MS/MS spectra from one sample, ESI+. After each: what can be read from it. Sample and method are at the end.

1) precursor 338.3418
338.342; 10000 <precursor>
321.315; 3381 <C22H41O+ (loss of NH3)>
303.305; 2952 <C22H39+ (loss of H2O + NH3)>
149.133; 2014 <C11H17+>
135.117; 2715 <C10H15+>
121.101; 2329 <C9H13+>
114.092; 1884 <C6H12NO+>
111.117; 2617 <C8H15+>
109.102; 2490 <C8H13+>
100.076; 1611 <C5H10NO+>
97.102; 5513 <C7H13+>
95.086; 3325 <C7H11+>
83.086; 5742 <C6H11+>
81.071; 2998 <C6H9+>
71.086; 2568 <C5H11+>
69.071; 4705 <C5H9+>
57.071; 3694 <C4H9+>
55.055; 1606 <C4H7+>
Ion C22H44NO+, likely [M+H]+ of C22H43NO; structure open. Class: Fatty Acyls. Eluted at 433 s.

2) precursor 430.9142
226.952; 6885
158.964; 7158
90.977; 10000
Likely salt cluster ion: C6H6O12Na7+. Eluted at 436 s.

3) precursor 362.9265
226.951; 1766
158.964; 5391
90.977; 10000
Likely inorganic or metal-containing ion. Eluted at 438 s.

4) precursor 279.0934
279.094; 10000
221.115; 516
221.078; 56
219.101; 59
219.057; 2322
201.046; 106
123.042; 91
Tentative composition C18H16OP+. This scan alone may not settle the call. Eluted at 440 s.

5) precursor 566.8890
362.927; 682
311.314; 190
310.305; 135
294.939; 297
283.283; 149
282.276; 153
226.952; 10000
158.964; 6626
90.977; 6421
Likely inorganic or metal-containing ion. Eluted at 440 s.

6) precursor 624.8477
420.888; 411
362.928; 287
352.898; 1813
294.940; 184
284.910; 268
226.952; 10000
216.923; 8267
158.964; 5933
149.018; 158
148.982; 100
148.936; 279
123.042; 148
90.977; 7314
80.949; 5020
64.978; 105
Likely inorganic or metal-containing ion. Eluted at 444 s.

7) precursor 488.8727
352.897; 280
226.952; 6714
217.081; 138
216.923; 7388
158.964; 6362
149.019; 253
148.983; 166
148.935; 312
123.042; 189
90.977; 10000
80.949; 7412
Likely inorganic or metal-containing ion. Eluted at 444 s.

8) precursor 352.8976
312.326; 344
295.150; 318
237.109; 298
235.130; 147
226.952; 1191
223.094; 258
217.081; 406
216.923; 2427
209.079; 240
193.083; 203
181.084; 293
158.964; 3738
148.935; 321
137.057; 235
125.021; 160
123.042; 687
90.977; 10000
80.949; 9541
Likely inorganic or metal-containing ion. Eluted at 445 s.

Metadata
Mass spectrometer: Q Exactive
Study design: Mouse fecal samples from ApoE knockout mice were analysed by LC-MS/MS to validate novel bile acid conjugates annotated by the COSMIC workflow. Runs include synthetic bile acid standards, fecal samples and samples spiked with standards.
Preparation in this study: Fecal extracts and synthetic bile acid standards analysed by LC-MS/MS on a Q Exactive; some samples spiked with standards at 0.3 uM.
Material: phenylalanine-conjugated bile acid standard
Run type: standard
Data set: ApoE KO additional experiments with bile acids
